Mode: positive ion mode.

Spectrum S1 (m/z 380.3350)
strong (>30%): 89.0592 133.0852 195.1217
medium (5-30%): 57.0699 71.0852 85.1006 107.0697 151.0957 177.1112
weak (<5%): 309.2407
[M+NH4]+ of C20H42O5; a weak lead is 3,6,9,12-Tetraoxatetracosan-1-ol, CCCCCCCCCCCCOCCOCCOCCOCCO or something close to it. RT = 10.3 min.
Possible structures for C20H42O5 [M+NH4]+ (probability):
3,6,9,12-Tetraoxatetracosan-1-ol, CCCCCCCCCCCCOCCOCCOCCOCCO: 68%
2-[2-[2-(2-dodecan-2-yloxyethoxy)ethoxy]ethoxy]ethanol, CCCCCCCCCCC(C)OCCOCCOCCOCCO: 9%
2-[2-[2-(2-dodecan-3-yloxyethoxy)ethoxy]ethoxy]ethanol, CCCCCCCCCC(CC)OCCOCCOCCOCCO: 6%
not listed: 17%
Fragment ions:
57.0699 = C4H9+
71.0852 = C5H11+
85.1006 = C6H13+
107.0697 = C4H11O3+
151.0957 = C6H15O4+
195.1217 = C8H19O5+

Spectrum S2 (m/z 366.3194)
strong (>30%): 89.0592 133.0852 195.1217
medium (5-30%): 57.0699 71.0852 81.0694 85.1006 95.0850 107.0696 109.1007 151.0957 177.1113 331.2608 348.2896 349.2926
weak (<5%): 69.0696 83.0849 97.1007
[M+NH4]+ of C19H40O5; a weak lead is 2-[2-[2-(2-undecoxyethoxy)ethoxy]ethoxy]ethanol, CCCCCCCCCCCOCCOCCOCCOCCO or something close to it. RT = 10.3 min.
Possible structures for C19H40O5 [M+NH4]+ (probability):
2-[2-[2-(2-undecoxyethoxy)ethoxy]ethoxy]ethanol, CCCCCCCCCCCOCCOCCOCCOCCO: 26%
not listed: 74%
Fragment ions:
57.0699 = C4H9+
69.0696 = C5H9+
71.0852 = C5H11+
81.0694 = C6H9+
83.0849 = C6H11+
85.1006 = C6H13+
95.0850 = C7H11+
97.1007 = C7H13+
107.0696 = C4H11O3+
109.1007 = C8H13+
151.0957 = C6H15O4+
195.1217 = C8H19O5+
349.2926 = C19H41O5+ loss of NH3

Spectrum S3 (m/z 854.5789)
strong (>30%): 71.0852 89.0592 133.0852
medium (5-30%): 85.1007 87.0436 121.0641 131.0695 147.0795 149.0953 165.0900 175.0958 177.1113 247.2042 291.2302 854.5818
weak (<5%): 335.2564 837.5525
[M+NH4]+ of C43H80O15; a weak lead is CCCCCCCCCc1ccc(OCCOCCOCCOCCOCCOCCOCCOCCOCCOCCOCCOCCOCCOCCO)cc1 or something close to it. RT = 10.3 min.
Possible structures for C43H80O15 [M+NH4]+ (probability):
CCCCCCCCCc1ccc(OCCOCCOCCOCCOCCOCCOCCOCCOCCOCCOCCOCCOCCOCCO)cc1: 33%
CCC(C)CCC(CC)c1ccc(OCCOCCOCCOCCOCCOCCOCCOCCOCCOCCOCCOCCOCCOCCO)cc1: 6%
CCCCCCC(C)(C)c1ccc(OCCOCCOCCOCCOCCOCCOCCOCCOCCOCCOCCOCCOCCOCCO)cc1: 4%
not listed: 57%
Fragment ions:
71.0852 = C5H11+
85.1007 = C6H13+
87.0436 = C4H7O2+
89.0592 = C4H9O2+
121.0641 = C8H9O+
131.0695 = C6H11O3+
133.0852 = C6H13O3+
147.0795 = C10H11O+
149.0953 = C10H13O+
165.0900 = C10H13O2+
175.0958 = C8H15O4+
177.1113 = C8H17O4+
247.2042 = C17H27O+
291.2302 = C19H31O2+
335.2564 = C21H35O3+
837.5525 = C43H81O15+ loss of NH3
854.5818 = precursor

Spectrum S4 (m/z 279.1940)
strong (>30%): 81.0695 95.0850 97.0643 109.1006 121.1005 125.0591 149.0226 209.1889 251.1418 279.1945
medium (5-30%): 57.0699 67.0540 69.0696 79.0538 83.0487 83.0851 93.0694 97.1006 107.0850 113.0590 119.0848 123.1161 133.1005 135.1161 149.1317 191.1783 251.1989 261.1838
The ion is C17H27O3+. RT = 10.2 min.
Fragment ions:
57.0699 = C4H9+
67.0540 = C5H7+
69.0696 = C5H9+
79.0538 = C6H7+
81.0695 = C6H9+
83.0487 = C5H7O+
83.0851 = C6H11+
93.0694 = C7H9+
95.0850 = C7H11+
97.0643 = C6H9O+
97.1006 = C7H13+
107.0850 = C8H11+
109.1006 = C8H13+
113.0590 = C6H9O2+
119.0848 = C9H11+
121.1005 = C9H13+
123.1161 = C9H15+
125.0591 = C7H9O2+
133.1005 = C10H13+
135.1161 = C10H15+
149.1317 = C11H17+
191.1783 = C14H23+ loss of C3H4O3
209.1889 = C14H25O+ loss of C3H2O2
251.1989 = C16H27O2+ loss of CO
261.1838 = C17H25O2+ loss of H2O
279.1945 = precursor

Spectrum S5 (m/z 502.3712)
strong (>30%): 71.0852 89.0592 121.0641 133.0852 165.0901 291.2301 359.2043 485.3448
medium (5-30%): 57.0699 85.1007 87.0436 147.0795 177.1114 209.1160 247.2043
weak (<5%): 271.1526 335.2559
[M+NH4]+ of C27H48O7; a weak lead is CCCCCCCCCc1ccc(OCCOCCOCCOCCOCCOCCO)cc1 or something close to it. RT = 10.4 min.
Possible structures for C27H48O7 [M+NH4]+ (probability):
CCCCCCC(C)(C)c1ccc(OCCOCCOCCOCCOCCOCCO)cc1: 21%
CCCCCCCCCc1ccc(OCCOCCOCCOCCOCCOCCO)cc1: 14%
not listed: 65%
Fragment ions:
57.0699 = C4H9+
71.0852 = C5H11+
85.1007 = C6H13+
87.0436 = C4H7O2+
121.0641 = C8H9O+
147.0795 = C10H11O+
165.0901 = C10H13O2+
209.1160 = C12H17O3+
247.2043 = C17H27O+
271.1526 = C14H23O5+
359.2043 = C18H31O7+
485.3448 = C27H49O7+ loss of NH3

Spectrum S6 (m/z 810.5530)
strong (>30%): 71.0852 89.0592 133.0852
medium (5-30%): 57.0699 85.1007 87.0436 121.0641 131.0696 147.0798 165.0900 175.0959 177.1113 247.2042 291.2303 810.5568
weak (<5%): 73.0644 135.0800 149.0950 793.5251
[M+NH4]+ of C41H76O14; a weak lead is CCCCCCCCCc1ccc(OCCOCCOCCOCCOCCOCCOCCOCCOCCOCCOCCOCCOCCO)cc1 or something close to it. RT = 10.3 min.
Possible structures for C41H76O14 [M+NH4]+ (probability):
CCCCCCCCCc1ccc(OCCOCCOCCOCCOCCOCCOCCOCCOCCOCCOCCOCCOCCO)cc1: 23%
CCCCCCC(C)(C)c1ccc(OCCOCCOCCOCCOCCOCCOCCOCCOCCOCCOCCOCCOCCO)cc1: 5%
CCC(C)CCC(CC)c1ccc(OCCOCCOCCOCCOCCOCCOCCOCCOCCOCCOCCOCCOCCO)cc1: 5%
CCCCCC(C)(CC)c1ccc(OCCOCCOCCOCCOCCOCCOCCOCCOCCOCCOCCOCCOCCO)cc1: 3%
not listed: 64%
Fragment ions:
57.0699 = C4H9+
71.0852 = C5H11+
73.0644 = C4H9O+
85.1007 = C6H13+
87.0436 = C4H7O2+
89.0592 = C4H9O2+
121.0641 = C8H9O+
131.0696 = C6H11O3+
133.0852 = C6H13O3+
135.0800 = C9H11O+
147.0798 = C10H11O+
149.0950 = C10H13O+
165.0900 = C10H13O2+
175.0959 = C8H15O4+
177.1113 = C8H17O4+
247.2042 = C17H27O+
291.2303 = C19H31O2+
793.5251 = C41H77O14+ loss of NH3
810.5568 = precursor

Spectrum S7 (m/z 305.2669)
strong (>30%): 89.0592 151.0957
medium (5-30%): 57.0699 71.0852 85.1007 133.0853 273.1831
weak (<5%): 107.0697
[M+H]+ of C17H36O4; a weak lead is 2-[2-(2-undecoxyethoxy)ethoxy]ethanol, CCCCCCCCCCCOCCOCCOCCO or something close to it. RT = 10.4 min.
Possible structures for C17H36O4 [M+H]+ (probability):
2-[2-(2-undecoxyethoxy)ethoxy]ethanol, CCCCCCCCCCCOCCOCCOCCO: 61%
not listed: 39%
Fragment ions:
57.0699 = C4H9+
71.0852 = C5H11+
85.1007 = C6H13+
107.0697 = C4H11O3+
151.0957 = C6H15O4+

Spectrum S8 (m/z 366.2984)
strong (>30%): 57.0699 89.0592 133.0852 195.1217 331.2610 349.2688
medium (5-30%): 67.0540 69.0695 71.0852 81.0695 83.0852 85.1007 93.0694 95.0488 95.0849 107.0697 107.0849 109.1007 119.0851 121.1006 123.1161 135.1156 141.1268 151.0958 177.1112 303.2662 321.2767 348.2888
The ion is C22H40NO3+. RT = 10.3 min.
Fragment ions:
57.0699 = C4H9+
67.0540 = C5H7+
69.0695 = C5H9+
71.0852 = C5H11+
81.0695 = C6H9+
83.0852 = C6H11+
85.1007 = C6H13+
93.0694 = C7H9+
95.0488 = C6H7O+
95.0849 = C7H11+
107.0697 = C4H11O3+
107.0849 = C8H11+
109.1007 = C8H13+
119.0851 = C9H11+
121.1006 = C9H13+
123.1161 = C9H15+
135.1156 = C10H15+
141.1268 = C9H17O+
303.2662 = C21H35O+ loss of CH5NO2
321.2767 = C21H37O2+ loss of CH3NO
331.2610 = C22H35O2+ loss of H2O + NH3

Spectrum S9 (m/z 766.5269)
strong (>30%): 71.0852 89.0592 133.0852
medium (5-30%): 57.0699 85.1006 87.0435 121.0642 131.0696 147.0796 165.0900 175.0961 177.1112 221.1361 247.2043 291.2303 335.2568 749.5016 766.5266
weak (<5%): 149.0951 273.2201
[M+NH4]+ of C39H72O13; a weak lead is CCCCCCCCCc1ccc(OCCOCCOCCOCCOCCOCCOCCOCCOCCOCCOCCOCCO)cc1 or something close to it. RT = 10.3 min.
Possible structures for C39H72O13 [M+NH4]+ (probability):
CCCCCCCCCc1ccc(OCCOCCOCCOCCOCCOCCOCCOCCOCCOCCOCCOCCO)cc1: 33%
CCCCCCC(C)(C)c1ccc(OCCOCCOCCOCCOCCOCCOCCOCCOCCOCCOCCOCCO)cc1: 4%
not listed: 63%
Fragment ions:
57.0699 = C4H9+
71.0852 = C5H11+
85.1006 = C6H13+
87.0435 = C4H7O2+
89.0592 = C4H9O2+
121.0642 = C8H9O+
131.0696 = C6H11O3+
133.0852 = C6H13O3+
147.0796 = C10H11O+
149.0951 = C10H13O+
165.0900 = C10H13O2+
175.0961 = C8H15O4+
177.1112 = C8H17O4+
247.2043 = C17H27O+
273.2201 = C19H29O+
291.2303 = C19H31O2+
335.2568 = C21H35O3+
749.5016 = C39H73O13+ loss of NH3
766.5266 = precursor

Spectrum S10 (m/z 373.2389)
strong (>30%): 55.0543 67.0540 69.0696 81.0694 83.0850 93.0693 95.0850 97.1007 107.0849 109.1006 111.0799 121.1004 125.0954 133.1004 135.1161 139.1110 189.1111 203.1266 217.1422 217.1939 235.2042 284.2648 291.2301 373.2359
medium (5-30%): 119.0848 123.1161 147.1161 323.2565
Tentative formulas, best first: C20H37O4S+ (96% of fragment height). Fragments with one fitting formula: 147.1161 C11H15+, 139.1110 C9H15O+, 135.1161 C10H15+, 133.1004 C10H13+, 125.0954 C8H13O+, 123.1161 C9H15+, 121.1004 C9H13+, 119.0848 C9H11+, 111.0799 C7H11O+, 109.1006 C8H13+, 107.0849 C8H11+, 97.1007 C7H13+, 95.0850 C7H11+, 93.0693 C7H9+, 83.0850 C6H11+, 81.0694 C6H9+, 69.0696 C5H9+, 67.0540 C5H7+, 55.0543 C4H7+. RT = 10.4 min

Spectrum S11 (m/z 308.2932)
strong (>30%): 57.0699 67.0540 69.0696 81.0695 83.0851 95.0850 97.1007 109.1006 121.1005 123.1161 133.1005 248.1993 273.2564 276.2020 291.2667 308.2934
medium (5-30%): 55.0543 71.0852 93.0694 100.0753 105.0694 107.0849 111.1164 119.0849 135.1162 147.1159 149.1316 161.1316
C20H38NO+; most likely C20H37NO as [M+H]+. No structure assigned. RT = 10.2 min.
Fragment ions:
55.0543 = C4H7+
57.0699 = C4H9+
67.0540 = C5H7+
69.0696 = C5H9+
71.0852 = C5H11+
81.0695 = C6H9+
83.0851 = C6H11+
93.0694 = C7H9+
95.0850 = C7H11+
97.1007 = C7H13+
100.0753 = C5H10NO+
105.0694 = C8H9+
107.0849 = C8H11+
109.1006 = C8H13+
111.1164 = C8H15+
119.0849 = C9H11+
121.1005 = C9H13+
123.1161 = C9H15+
133.1005 = C10H13+
135.1162 = C10H15+
147.1159 = C11H15+
149.1316 = C11H17+
161.1316 = C12H17+
273.2564 = C20H33+ loss of H2O + NH3
291.2667 = C20H35O+ loss of NH3
308.2934 = precursor

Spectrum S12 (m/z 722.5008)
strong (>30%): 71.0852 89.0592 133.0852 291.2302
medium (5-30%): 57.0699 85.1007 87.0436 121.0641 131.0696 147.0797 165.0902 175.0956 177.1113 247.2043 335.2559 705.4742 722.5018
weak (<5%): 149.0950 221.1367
[M+NH4]+ of C37H68O12; a weak lead is CCCCCCCCCc1ccc(OCCOCCOCCOCCOCCOCCOCCOCCOCCOCCOCCO)cc1 or something close to it. Likely class: Phenol ethers. RT = 10.4 min.
Possible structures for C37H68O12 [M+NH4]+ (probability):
CCCCCCCCCc1ccc(OCCOCCOCCOCCOCCOCCOCCOCCOCCOCCOCCO)cc1: 37%
CCCCCCC(C)(C)c1ccc(OCCOCCOCCOCCOCCOCCOCCOCCOCCOCCOCCO)cc1: 11%
CCC(C)CCC(CC)c1ccc(OCCOCCOCCOCCOCCOCCOCCOCCOCCOCCOCCO)cc1: 6%
not listed: 46%
Fragment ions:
57.0699 = C4H9+
71.0852 = C5H11+
85.1007 = C6H13+
87.0436 = C4H7O2+
89.0592 = C4H9O2+
121.0641 = C8H9O+
131.0696 = C6H11O3+
133.0852 = C6H13O3+
147.0797 = C10H11O+
149.0950 = C10H13O+
165.0902 = C10H13O2+
175.0956 = C8H15O4+
177.1113 = C8H17O4+
221.1367 = C10H21O5+
247.2043 = C17H27O+
291.2302 = C19H31O2+
335.2559 = C21H35O3+
705.4742 = C37H69O12+ loss of NH3
722.5018 = precursor

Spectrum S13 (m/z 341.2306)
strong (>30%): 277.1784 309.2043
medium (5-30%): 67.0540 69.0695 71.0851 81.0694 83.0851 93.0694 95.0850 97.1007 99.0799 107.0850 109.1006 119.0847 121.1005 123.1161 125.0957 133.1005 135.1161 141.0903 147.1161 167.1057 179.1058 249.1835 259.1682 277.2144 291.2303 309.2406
C19H33O5+; most likely C19H32O5 as [M+H]+. No structure assigned. RT = 10.2 min.
Fragment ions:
67.0540 = C5H7+
69.0695 = C5H9+
71.0851 = C5H11+
81.0694 = C6H9+
83.0851 = C6H11+
93.0694 = C7H9+
95.0850 = C7H11+
97.1007 = C7H13+
99.0799 = C6H11O+
107.0850 = C8H11+
109.1006 = C8H13+
119.0847 = C9H11+
121.1005 = C9H13+
123.1161 = C9H15+
125.0957 = C8H13O+
133.1005 = C10H13+
135.1161 = C10H15+
141.0903 = C8H13O2+
147.1161 = C11H15+
167.1057 = C10H15O2+
179.1058 = C11H15O2+
249.1835 = C16H25O2+ loss of C3H8O3
259.1682 = C17H23O2+ loss of C2H10O3
277.1784 = C17H25O3+ loss of C2H8O2
277.2144 = C18H29O2+ loss of CH2O2 + H2O
309.2043 = C18H29O4+ loss of CH4O

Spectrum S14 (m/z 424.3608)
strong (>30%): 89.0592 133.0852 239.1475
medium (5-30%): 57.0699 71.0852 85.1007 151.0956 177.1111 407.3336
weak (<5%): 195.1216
[M+NH4]+ of C22H46O6; probably Laureth-5, CCCCCCCCCCCCOCCOCCOCCOCCOCCO or a near isomer. RT = 10.3 min.
Possible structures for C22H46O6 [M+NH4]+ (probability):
Laureth-5, CCCCCCCCCCCCOCCOCCOCCOCCOCCO: 48%
CCCCCCCCCCC(C)OCCOCCOCCOCCOCCO: 17%
CCCCCCCCCC(CC)OCCOCCOCCOCCOCCO: 9%
CCCCCCCC(CCCC)OCCOCCOCCOCCOCCO: 4%
not listed: 22%
Fragment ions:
57.0699 = C4H9+
71.0852 = C5H11+
85.1007 = C6H13+
151.0956 = C6H15O4+
195.1216 = C8H19O5+
239.1475 = C10H23O6+
407.3336 = C22H47O6+ loss of NH3

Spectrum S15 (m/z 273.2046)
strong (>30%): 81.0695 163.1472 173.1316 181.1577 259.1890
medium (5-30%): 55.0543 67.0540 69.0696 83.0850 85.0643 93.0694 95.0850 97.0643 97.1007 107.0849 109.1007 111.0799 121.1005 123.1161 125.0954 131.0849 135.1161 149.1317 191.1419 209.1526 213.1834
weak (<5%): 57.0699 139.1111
C15H29O4+; most likely C15H28O4 as [M+H]+. No structure assigned. Likely class: Fatty Acyls. RT = 10.3 min.
Possible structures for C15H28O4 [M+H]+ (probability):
Dimethyl brassylate, COC(=O)CCCCCCCCCCCC(=O)OC: 15%
not listed: 85%
Fragment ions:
55.0543 = C4H7+
57.0699 = C4H9+
67.0540 = C5H7+
69.0696 = C5H9+
81.0695 = C6H9+
83.0850 = C6H11+
85.0643 = C5H9O+
93.0694 = C7H9+
95.0850 = C7H11+
97.0643 = C6H9O+
97.1007 = C7H13+
107.0849 = C8H11+
109.1007 = C8H13+
111.0799 = C7H11O+
121.1005 = C9H13+
123.1161 = C9H15+
125.0954 = C8H13O+
131.0849 = C10H11+
135.1161 = C10H15+
139.1111 = C9H15O+
149.1317 = C11H17+
163.1472 = C12H19+
173.1316 = C13H17+
181.1577 = C12H21O+ loss of C3H8O3
191.1419 = C13H19O+ loss of C2H10O3
209.1526 = C13H21O2+ loss of C2H8O2
213.1834 = C13H25O2+ loss of C2H4O2
259.1890 = C14H27O4+ loss of CH2

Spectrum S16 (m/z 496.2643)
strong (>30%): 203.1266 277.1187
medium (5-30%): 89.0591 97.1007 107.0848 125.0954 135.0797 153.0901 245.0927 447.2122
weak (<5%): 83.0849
C23H43ClNO8+; most likely C23H39ClO8 as [M+NH4]+. No structure assigned. Likely class: Carboxylic acids and derivatives. RT = 10.3 min.
Fragment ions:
83.0849 = C6H11+
89.0591 = C4H9O2+
97.1007 = C7H13+
107.0848 = C8H11+
125.0954 = C8H13O+
135.0797 = C9H11O+
153.0901 = C9H13O2+
203.1266 = C10H19O4+
245.0927 = C12H18ClO3+
277.1187 = C13H22ClO4+
447.2122 = C22H36ClO7+ loss of CH7NO

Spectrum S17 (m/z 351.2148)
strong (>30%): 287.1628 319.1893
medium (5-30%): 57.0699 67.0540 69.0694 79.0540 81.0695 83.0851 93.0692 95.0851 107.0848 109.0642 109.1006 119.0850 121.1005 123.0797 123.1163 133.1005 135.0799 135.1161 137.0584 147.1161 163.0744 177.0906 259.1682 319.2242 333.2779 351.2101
C20H31O5+; most likely C20H30O5 as [M+H]+. No structure assigned. RT = 10.2 min.
Fragment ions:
57.0699 = C4H9+
67.0540 = C5H7+
69.0694 = C5H9+
79.0540 = C6H7+
81.0695 = C6H9+
83.0851 = C6H11+
93.0692 = C7H9+
95.0851 = C7H11+
107.0848 = C8H11+
109.0642 = C7H9O+
109.1006 = C8H13+
119.0850 = C9H11+
121.1005 = C9H13+
123.0797 = C8H11O+
123.1163 = C9H15+
133.1005 = C10H13+
135.0799 = C9H11O+
135.1161 = C10H15+
137.0584 = C8H9O2+
147.1161 = C11H15+
163.0744 = C10H11O2+
177.0906 = C11H13O2+
259.1682 = C17H23O2+ loss of C3H8O3
287.1628 = C18H23O3+ loss of C2H8O2
319.1893 = C19H27O4+ loss of CH4O

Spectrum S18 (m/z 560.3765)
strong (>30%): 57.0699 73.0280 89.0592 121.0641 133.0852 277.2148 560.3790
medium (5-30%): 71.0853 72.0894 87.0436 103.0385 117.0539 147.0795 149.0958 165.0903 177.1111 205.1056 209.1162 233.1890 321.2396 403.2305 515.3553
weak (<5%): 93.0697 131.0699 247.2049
C29H54NO9+; most likely C29H50O9 as [M+NH4]+. No structure assigned. RT = 10.4 min.
Possible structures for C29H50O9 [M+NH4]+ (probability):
CC(C)(C)CC(C)(C)c1ccc(OCCOCCOCCOCCOCCOCCOCCOC=O)cc1 (in silico): 16%
not listed: 84%
Fragment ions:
57.0699 = C4H9+
71.0853 = C5H11+
73.0280 = C3H5O2+
87.0436 = C4H7O2+
89.0592 = C4H9O2+
93.0697 = C7H9+
103.0385 = C4H7O3+
117.0539 = C5H9O3+
121.0641 = C8H9O+
131.0699 = C6H11O3+
133.0852 = C6H13O3+
147.0795 = C10H11O+
149.0958 = C10H13O+
165.0903 = C10H13O2+
177.1111 = C8H17O4+
205.1056 = C9H17O5+
209.1162 = C12H17O3+
233.1890 = C16H25O+
247.2049 = C17H27O+
277.2148 = C18H29O2+
403.2305 = C20H35O8+
515.3553 = C28H51O8+ loss of CH3NO
560.3790 = precursor

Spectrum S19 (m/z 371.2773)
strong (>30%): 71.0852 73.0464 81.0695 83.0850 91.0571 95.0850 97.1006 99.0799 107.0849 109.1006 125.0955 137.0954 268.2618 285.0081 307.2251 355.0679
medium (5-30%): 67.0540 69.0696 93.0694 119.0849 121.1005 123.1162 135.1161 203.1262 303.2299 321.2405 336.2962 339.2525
C21H39O5+; most likely C21H38O5 as [M+H]+. No structure assigned. RT = 10.2 min.
Fragment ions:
67.0540 = C5H7+
69.0696 = C5H9+
71.0852 = C5H11+
81.0695 = C6H9+
83.0850 = C6H11+
93.0694 = C7H9+
95.0850 = C7H11+
97.1006 = C7H13+
99.0799 = C6H11O+
107.0849 = C8H11+
109.1006 = C8H13+
119.0849 = C9H11+
121.1005 = C9H13+
123.1162 = C9H15+
125.0955 = C8H13O+
135.1161 = C10H15+
137.0954 = C9H13O+
203.1262 = C10H19O4+
303.2299 = C20H31O2+ loss of CH8O3
307.2251 = C19H31O3+ loss of C2H8O2
321.2405 = C20H33O3+ loss of CH6O2

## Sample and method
Source given for the study: environmental samples
Study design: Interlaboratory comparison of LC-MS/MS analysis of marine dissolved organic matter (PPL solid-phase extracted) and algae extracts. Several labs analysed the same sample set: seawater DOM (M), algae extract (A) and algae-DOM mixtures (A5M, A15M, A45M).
This injection: material: algae extract 15% in marine DOM; extract: PPL solid-phase extraction; method: laboratory 30
Dataset: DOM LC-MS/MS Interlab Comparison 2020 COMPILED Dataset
